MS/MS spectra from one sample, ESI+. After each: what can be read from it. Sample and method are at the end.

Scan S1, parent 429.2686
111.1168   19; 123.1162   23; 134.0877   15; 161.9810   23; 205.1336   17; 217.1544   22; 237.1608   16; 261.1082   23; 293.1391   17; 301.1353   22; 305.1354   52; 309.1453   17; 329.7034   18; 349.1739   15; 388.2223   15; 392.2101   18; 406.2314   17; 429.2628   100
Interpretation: Fragments with one fitting formula: 111.1168 C8H15+. No formula scored well. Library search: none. RT 4.5 min.

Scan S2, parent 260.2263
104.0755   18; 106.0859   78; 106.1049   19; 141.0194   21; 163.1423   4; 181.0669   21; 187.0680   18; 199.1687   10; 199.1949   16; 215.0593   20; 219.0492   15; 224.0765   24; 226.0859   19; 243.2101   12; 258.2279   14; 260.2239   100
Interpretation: No formula scored well. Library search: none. RT 4.5 min.

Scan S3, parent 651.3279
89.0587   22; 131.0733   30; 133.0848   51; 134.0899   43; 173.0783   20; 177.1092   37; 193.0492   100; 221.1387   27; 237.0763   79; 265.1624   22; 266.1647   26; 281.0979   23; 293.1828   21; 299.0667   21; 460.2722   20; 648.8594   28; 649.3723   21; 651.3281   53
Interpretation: Fragments with one fitting formula: 89.0587 C4H9O2+. No formula scored well. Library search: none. RT 3.6 min.

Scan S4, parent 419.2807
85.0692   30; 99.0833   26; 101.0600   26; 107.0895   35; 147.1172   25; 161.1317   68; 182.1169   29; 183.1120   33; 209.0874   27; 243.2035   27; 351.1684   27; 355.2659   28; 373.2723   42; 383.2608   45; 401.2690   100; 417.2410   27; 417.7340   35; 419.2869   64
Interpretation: Losses from the precursor: H2O to 401.2690, 2 H2O to 383.2608, CH2O2 to 373.2723, CH2O2 + H2O to 355.2659. No formula scored well. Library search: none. RT 4.6 min.

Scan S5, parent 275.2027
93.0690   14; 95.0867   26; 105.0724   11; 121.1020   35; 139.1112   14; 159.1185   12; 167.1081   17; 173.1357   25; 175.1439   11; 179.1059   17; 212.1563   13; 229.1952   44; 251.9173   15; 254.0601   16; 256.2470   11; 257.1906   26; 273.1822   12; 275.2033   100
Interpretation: C18H27O2+; most likely C18H26O2 as [M+H]+. No structure assigned. Confidence 0.72. RT 4.7 min.
Peaks:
- 93.0690 = C7H9+
- 95.0867 = C7H11+
- 121.1020 = C9H13+
- 139.1112 = C9H15O+
- 159.1185 = C12H15+
- 167.1081 = C10H15O2+
- 179.1059 = C11H15O2+ (loss of C7H12)
- 229.1952 = C17H25+ (loss of CH2O2)
- 257.1906 = C18H25O+ (loss of H2O)
- 275.2033 = precursor

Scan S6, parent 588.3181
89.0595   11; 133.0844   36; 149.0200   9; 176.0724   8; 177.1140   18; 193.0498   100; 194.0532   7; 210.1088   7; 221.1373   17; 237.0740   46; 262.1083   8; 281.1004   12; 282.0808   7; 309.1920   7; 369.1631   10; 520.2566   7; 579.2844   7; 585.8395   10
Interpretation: Fragments with one fitting formula: 89.0595 C4H9O2+. No formula scored well. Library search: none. RT 4.0 min.

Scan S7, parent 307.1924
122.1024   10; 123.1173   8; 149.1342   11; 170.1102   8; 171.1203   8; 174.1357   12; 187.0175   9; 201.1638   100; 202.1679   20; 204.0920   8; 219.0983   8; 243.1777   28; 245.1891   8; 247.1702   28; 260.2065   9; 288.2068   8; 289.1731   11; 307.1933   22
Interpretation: Losses from the precursor: C2H4O2 to 247.1702, CH2O2 + H2O to 243.1777. Fragments with one fitting formula: 149.1342 C11H17+, 123.1173 C9H15+. Formula candidates: C18H27O4+ 0.09. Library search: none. RT 4.3 min.

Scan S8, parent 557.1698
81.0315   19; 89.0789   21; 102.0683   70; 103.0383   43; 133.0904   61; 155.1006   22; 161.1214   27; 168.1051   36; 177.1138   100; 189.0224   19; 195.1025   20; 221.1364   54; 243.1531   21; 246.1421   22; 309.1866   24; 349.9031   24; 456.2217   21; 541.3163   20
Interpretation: Fragments with one fitting formula: 103.0383 C4H7O3+. No formula scored well. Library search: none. RT 4.3 min.

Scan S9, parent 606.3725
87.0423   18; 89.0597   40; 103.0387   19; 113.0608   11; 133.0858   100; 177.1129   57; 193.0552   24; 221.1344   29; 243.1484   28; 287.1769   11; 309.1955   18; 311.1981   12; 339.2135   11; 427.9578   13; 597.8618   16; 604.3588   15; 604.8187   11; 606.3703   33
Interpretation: Fragments with one fitting formula: 89.0597 C4H9O2+, 87.0423 C4H7O2+. No formula scored well. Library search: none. RT 3.6 min.

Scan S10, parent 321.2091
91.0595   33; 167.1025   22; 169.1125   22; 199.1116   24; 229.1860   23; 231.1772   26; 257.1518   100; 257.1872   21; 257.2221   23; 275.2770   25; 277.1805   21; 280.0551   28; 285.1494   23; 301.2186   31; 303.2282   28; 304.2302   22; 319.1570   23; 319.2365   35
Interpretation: Best ion formula, uncertain: C19H29O4+. A better scan would help confirm this. Much of the strong signal is not assigned to this ion. RT 4.4 min.

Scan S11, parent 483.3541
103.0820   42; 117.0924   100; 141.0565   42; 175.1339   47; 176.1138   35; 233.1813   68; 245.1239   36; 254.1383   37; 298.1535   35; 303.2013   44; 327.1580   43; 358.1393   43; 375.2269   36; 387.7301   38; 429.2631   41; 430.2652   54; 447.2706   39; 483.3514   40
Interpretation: Best ion formula, uncertain: C24H51O9+. A better scan would help confirm this. Much of the strong signal is not assigned to this ion. RT 4.4 min.

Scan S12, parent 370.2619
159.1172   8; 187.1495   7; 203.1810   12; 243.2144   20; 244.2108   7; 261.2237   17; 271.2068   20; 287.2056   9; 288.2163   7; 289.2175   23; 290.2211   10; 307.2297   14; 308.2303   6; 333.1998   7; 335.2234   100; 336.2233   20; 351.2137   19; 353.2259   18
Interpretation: Best ion formula, uncertain: C20H36NO5+. Another ion of the same compound would help confirm this. Confidence 0.81. RT 4.5 min.
Peaks:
- 159.1172 = C12H15+
- 187.1495 = C14H19+
- 203.1810 = C15H23+
- 261.2237 = C18H29O+
- 271.2068 = C19H27O+ (loss of CH9NO4)
- 288.2163 = C15H30NO4+ (loss of C5H6O)
- 289.2175 = C19H29O2+ (loss of CH7NO3)
- 307.2297 = C19H31O3+ (loss of CH5NO2)
- 335.2234 = C20H31O4+ (loss of H2O + NH3)

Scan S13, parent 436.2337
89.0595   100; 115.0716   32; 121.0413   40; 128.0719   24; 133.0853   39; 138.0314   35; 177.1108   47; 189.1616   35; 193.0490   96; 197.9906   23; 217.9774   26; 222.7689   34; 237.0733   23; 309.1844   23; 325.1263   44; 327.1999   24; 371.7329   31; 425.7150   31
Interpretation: Fragments with one fitting formula: 89.0595 C4H9O2+. No formula scored well. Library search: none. RT 3.9 min.

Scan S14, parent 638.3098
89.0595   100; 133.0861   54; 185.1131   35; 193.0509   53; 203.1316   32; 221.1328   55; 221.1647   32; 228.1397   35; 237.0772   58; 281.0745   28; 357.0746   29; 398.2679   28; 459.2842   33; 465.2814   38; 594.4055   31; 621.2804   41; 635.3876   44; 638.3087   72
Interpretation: Losses from the precursor: NH3 to 621.2804. Fragments with one fitting formula: 89.0595 C4H9O2+. No formula scored well. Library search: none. RT 3.6 min.

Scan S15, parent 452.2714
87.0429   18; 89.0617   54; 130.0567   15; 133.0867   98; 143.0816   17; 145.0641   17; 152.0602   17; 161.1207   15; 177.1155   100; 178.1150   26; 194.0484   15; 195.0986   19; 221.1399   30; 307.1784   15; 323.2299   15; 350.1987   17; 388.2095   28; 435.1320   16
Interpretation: Best ion formula, uncertain: C21H43NO7P+. This spectrum alone may not be enough to confirm it. Confidence 0.55. RT 3.9 min.
Peaks:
- 87.0429 = C4H7O2+
- 133.0867 = C6H13O3+
- 145.0641 = C10H9O+

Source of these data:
Species: Homo sapiens
Instrument: maXis
Preparation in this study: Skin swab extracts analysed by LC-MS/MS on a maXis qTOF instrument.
Run details: material: skin swab extract
Dataset: skin swabs
